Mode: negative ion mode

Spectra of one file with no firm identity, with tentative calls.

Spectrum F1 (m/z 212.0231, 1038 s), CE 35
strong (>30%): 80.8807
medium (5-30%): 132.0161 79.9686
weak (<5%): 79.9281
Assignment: Likely inorganic or metal-containing ion. Estimated probability 0.65.

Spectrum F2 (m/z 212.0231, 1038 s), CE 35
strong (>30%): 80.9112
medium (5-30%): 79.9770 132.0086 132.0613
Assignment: Likely inorganic or metal-containing ion. Estimated probability 0.65.

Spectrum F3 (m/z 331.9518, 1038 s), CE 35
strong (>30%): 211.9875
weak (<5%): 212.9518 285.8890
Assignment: Likely inorganic or metal-containing ion. Estimated probability 0.65.

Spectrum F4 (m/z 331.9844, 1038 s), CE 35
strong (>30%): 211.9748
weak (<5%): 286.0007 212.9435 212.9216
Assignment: Likely inorganic or metal-containing ion. Estimated probability 0.65.

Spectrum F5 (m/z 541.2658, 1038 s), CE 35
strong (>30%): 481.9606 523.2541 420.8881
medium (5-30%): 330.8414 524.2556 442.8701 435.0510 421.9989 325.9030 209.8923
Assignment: Tentative composition C27H41O11-. Some main peaks are unassigned, so the spectrum may be mixed.

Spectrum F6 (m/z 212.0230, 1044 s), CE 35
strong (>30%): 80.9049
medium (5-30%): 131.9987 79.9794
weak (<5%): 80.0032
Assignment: Likely inorganic or metal-containing ion. Estimated probability 0.65.

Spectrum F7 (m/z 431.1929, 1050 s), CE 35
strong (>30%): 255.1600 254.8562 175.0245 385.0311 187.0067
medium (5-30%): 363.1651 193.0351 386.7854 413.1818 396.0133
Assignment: Tentative composition C20H31O10-. Estimated probability 0.84.
Assigned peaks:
  175.0245: C6H7O6-
  193.0351: C6H9O7-
  255.1600: C14H23O4-
  363.1651: C16H27O9- (C4H4O lost)
  413.1818: C20H29O9- (H2O lost)

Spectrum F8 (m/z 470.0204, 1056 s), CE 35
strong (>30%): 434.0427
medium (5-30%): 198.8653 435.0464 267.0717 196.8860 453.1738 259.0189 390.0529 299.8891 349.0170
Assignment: Tentative composition C19H12ClF3N3O4S-. Estimated probability 0.56.
Assigned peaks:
  390.0529: C18H11F3N3O2S- (CHClO2 lost)
  434.0427: C19H11F3N3O4S- (HCl lost)
